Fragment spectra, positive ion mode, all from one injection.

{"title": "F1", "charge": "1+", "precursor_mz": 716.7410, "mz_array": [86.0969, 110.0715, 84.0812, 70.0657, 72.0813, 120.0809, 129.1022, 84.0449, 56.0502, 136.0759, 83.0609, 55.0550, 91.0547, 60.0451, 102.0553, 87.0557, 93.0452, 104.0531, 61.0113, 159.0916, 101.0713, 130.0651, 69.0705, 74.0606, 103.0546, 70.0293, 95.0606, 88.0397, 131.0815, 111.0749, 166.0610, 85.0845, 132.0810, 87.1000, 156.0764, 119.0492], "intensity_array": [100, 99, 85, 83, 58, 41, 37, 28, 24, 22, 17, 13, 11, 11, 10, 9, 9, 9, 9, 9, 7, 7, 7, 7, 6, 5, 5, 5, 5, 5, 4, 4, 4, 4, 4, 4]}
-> Low-mass fragments fit 159.0916 C10H11N2+, 131.0815 C5H11N2O2+, 130.0651 C9H8N+, 120.0809 C8H10N+, 110.0715 C5H8N3+, 103.0546 C8H7+, 102.0553 C4H8NO2+, 101.0713 C4H9N2O+, 95.0606 C5H7N2+, 93.0452 C5H5N2+, 91.0547 C7H7+, 88.0397 C3H6NO2+, 87.0557 C3H7N2O+, 86.0969 C5H12N+, 84.0812 C5H10N+, 84.0449 C4H6NO+, 83.0609 C4H7N2+, 74.0606 C3H8NO+, 72.0813 C4H10N+, 70.0657 C4H8N+, 70.0293 C3H4NO+, 69.0705 C5H9+, 60.0451 C2H6NO+, 56.0502 C3H6N+, 55.0550 C4H7+. Possible markers: 120.0809 (phenylalanine immonium), 110.0715 (histidine immonium), 86.0969 (leucine or isoleucine immonium). No formula scored well. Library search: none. RT = 5.9 min

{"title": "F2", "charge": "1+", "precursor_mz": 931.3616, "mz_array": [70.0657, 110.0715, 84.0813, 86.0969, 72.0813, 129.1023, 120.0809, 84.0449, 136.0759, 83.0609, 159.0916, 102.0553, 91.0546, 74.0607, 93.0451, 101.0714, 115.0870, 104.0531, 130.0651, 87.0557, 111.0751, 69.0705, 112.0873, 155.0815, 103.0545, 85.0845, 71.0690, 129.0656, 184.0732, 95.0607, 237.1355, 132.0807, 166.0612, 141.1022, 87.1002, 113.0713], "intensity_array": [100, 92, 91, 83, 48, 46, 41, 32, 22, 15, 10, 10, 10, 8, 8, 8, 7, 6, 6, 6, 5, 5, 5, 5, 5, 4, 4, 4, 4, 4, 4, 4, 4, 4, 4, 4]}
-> Low-mass fragments fit 159.0916 C10H11N2+, 130.0651 C9H8N+, 120.0809 C8H10N+, 115.0870 C5H11N2O+, 110.0715 C5H8N3+, 102.0553 C4H8NO2+, 101.0714 C4H9N2O+, 93.0451 C5H5N2+, 91.0546 C7H7+, 87.0557 C3H7N2O+, 86.0969 C5H12N+, 84.0813 C5H10N+, 84.0449 C4H6NO+, 83.0609 C4H7N2+, 74.0607 C3H8NO+, 72.0813 C4H10N+, 70.0657 C4H8N+, 69.0705 C5H9+. Possible markers: 120.0809 (phenylalanine immonium), 110.0715 (histidine immonium), 84.0813 (lysine or pipecolate immonium). No formula scored well. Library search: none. RT = 5.9 min

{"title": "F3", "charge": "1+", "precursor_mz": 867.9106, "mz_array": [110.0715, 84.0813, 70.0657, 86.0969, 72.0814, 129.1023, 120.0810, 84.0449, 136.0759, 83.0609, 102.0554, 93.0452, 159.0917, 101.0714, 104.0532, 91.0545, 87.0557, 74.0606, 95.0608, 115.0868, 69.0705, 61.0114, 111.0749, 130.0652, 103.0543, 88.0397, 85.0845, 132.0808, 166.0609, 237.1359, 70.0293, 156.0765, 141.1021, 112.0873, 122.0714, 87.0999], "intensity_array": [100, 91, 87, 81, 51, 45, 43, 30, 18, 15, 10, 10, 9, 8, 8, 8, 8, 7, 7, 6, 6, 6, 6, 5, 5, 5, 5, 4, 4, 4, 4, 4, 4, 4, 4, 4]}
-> Low-mass fragments fit 159.0917 C10H11N2+, 130.0652 C9H8N+, 120.0810 C8H10N+, 115.0868 C5H11N2O+, 110.0715 C5H8N3+, 103.0543 C8H7+, 102.0554 C4H8NO2+, 101.0714 C4H9N2O+, 95.0608 C5H7N2+, 93.0452 C5H5N2+, 91.0545 C7H7+, 88.0397 C3H6NO2+, 87.0557 C3H7N2O+, 86.0969 C5H12N+, 84.0813 C5H10N+, 84.0449 C4H6NO+, 83.0609 C4H7N2+, 74.0606 C3H8NO+, 72.0814 C4H10N+, 70.0657 C4H8N+, 69.0705 C5H9+. Possible markers: 120.0810 (phenylalanine immonium), 110.0715 (histidine immonium), 86.0969 (leucine or isoleucine immonium). No formula scored well. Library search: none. RT = 5.9 min

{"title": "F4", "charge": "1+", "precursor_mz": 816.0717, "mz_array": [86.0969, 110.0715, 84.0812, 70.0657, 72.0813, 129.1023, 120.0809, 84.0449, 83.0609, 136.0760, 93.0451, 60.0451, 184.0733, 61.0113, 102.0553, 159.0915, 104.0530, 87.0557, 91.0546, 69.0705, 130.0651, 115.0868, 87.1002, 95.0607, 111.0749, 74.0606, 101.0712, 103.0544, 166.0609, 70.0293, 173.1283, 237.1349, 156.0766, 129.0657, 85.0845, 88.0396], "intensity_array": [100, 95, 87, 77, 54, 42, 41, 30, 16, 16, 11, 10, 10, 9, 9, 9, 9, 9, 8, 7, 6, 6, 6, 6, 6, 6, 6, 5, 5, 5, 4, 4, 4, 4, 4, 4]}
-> Low-mass fragments fit 159.0915 C10H11N2+, 130.0651 C9H8N+, 120.0809 C8H10N+, 115.0868 C5H11N2O+, 110.0715 C5H8N3+, 103.0544 C8H7+, 102.0553 C4H8NO2+, 101.0712 C4H9N2O+, 95.0607 C5H7N2+, 93.0451 C5H5N2+, 91.0546 C7H7+, 87.0557 C3H7N2O+, 86.0969 C5H12N+, 84.0812 C5H10N+, 84.0449 C4H6NO+, 83.0609 C4H7N2+, 74.0606 C3H8NO+, 72.0813 C4H10N+, 70.0657 C4H8N+, 69.0705 C5H9+, 60.0451 C2H6NO+. Possible markers: 120.0809 (phenylalanine immonium), 110.0715 (histidine immonium), 84.0812 (lysine or pipecolate immonium). No formula scored well. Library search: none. RT = 5.9 min

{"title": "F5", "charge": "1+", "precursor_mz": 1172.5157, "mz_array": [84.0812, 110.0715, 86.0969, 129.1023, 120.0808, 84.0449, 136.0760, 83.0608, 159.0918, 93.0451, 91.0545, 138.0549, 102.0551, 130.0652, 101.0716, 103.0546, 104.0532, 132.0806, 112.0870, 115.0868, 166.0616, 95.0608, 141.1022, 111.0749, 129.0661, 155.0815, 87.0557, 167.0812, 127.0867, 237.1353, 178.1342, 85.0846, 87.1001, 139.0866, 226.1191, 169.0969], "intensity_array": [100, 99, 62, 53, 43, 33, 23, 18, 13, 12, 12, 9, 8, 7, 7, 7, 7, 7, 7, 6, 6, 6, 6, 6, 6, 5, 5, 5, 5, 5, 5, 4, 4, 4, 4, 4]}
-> Low-mass fragments fit 159.0918 C10H11N2+, 132.0806 C9H10N+, 130.0652 C9H8N+, 129.0661 C5H9N2O2+, 120.0808 C8H10N+, 115.0868 C5H11N2O+, 112.0870 C5H10N3+, 110.0715 C5H8N3+, 103.0546 C8H7+, 102.0551 C4H8NO2+, 101.0716 C4H9N2O+, 95.0608 C5H7N2+, 93.0451 C5H5N2+, 91.0545 C7H7+, 87.0557 C3H7N2O+, 86.0969 C5H12N+, 84.0812 C5H10N+, 84.0449 C4H6NO+, 83.0608 C4H7N2+. Possible markers: 120.0808 (phenylalanine immonium), 110.0715 (histidine immonium), 86.0969 (leucine or isoleucine immonium). No formula scored well. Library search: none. RT = 5.9 min

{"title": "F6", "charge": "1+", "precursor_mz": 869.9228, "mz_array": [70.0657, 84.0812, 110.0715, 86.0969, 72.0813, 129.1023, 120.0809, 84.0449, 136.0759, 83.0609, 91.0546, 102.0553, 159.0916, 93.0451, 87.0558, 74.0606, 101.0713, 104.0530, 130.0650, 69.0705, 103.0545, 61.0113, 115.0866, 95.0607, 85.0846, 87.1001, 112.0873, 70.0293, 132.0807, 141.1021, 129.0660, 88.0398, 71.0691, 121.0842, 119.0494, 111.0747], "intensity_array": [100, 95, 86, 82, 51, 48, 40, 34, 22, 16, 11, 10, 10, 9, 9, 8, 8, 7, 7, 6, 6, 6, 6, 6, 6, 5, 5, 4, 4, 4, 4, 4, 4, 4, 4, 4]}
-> Low-mass fragments fit 159.0916 C10H11N2+, 130.0650 C9H8N+, 120.0809 C8H10N+, 115.0866 C5H11N2O+, 110.0715 C5H8N3+, 103.0545 C8H7+, 102.0553 C4H8NO2+, 101.0713 C4H9N2O+, 95.0607 C5H7N2+, 93.0451 C5H5N2+, 91.0546 C7H7+, 87.0558 C3H7N2O+, 86.0969 C5H12N+, 84.0812 C5H10N+, 84.0449 C4H6NO+, 83.0609 C4H7N2+, 74.0606 C3H8NO+, 72.0813 C4H10N+, 70.0657 C4H8N+, 69.0705 C5H9+. Possible markers: 120.0809 (phenylalanine immonium), 110.0715 (histidine immonium), 84.0812 (lysine or pipecolate immonium). No formula scored well. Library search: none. RT = 6.0 min

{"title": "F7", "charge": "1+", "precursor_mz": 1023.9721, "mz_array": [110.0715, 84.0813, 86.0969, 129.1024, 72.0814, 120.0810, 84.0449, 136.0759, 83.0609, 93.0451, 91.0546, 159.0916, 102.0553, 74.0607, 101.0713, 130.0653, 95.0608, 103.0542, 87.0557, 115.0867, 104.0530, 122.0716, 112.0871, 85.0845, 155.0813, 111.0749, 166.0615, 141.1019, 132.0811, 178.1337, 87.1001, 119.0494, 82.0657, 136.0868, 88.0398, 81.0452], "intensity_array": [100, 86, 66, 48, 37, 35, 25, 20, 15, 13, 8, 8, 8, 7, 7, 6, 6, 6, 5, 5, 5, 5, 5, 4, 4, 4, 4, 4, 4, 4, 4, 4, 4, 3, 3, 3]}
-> Low-mass fragments fit 159.0916 C10H11N2+, 130.0653 C9H8N+, 120.0810 C8H10N+, 115.0867 C5H11N2O+, 110.0715 C5H8N3+, 103.0542 C8H7+, 102.0553 C4H8NO2+, 101.0713 C4H9N2O+, 95.0608 C5H7N2+, 93.0451 C5H5N2+, 91.0546 C7H7+, 87.0557 C3H7N2O+, 86.0969 C5H12N+, 84.0813 C5H10N+, 84.0449 C4H6NO+, 83.0609 C4H7N2+, 74.0607 C3H8NO+, 72.0814 C4H10N+. Possible markers: 120.0810 (phenylalanine immonium), 110.0715 (histidine immonium), 86.0969 (leucine or isoleucine immonium). No formula scored well. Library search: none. RT = 6.0 min

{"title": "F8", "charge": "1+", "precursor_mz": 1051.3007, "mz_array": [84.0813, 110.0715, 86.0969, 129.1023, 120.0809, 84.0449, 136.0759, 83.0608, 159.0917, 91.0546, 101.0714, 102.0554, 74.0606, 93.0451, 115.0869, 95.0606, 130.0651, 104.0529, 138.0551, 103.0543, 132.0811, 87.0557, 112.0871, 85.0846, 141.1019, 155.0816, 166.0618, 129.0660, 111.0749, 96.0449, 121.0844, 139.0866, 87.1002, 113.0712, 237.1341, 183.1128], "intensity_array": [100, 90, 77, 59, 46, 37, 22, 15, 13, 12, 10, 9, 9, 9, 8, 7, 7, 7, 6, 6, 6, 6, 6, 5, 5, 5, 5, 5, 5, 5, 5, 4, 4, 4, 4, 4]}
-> Low-mass fragments fit 159.0917 C10H11N2+, 132.0811 C9H10N+, 130.0651 C9H8N+, 120.0809 C8H10N+, 115.0869 C5H11N2O+, 112.0871 C5H10N3+, 110.0715 C5H8N3+, 103.0543 C8H7+, 102.0554 C4H8NO2+, 101.0714 C4H9N2O+, 95.0606 C5H7N2+, 93.0451 C5H5N2+, 91.0546 C7H7+, 87.0557 C3H7N2O+, 86.0969 C5H12N+, 84.0813 C5H10N+, 84.0449 C4H6NO+, 83.0608 C4H7N2+, 74.0606 C3H8NO+. Possible markers: 120.0809 (phenylalanine immonium), 110.0715 (histidine immonium), 86.0969 (leucine or isoleucine immonium). No formula scored well. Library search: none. RT = 6.0 min

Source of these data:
Species: Golden Syrian hamster
Acquired on: Q Exactive Plus
Material: gut
Method: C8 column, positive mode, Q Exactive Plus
Treatment: antibiotics
Health: infected with Leishmania donovani
Project: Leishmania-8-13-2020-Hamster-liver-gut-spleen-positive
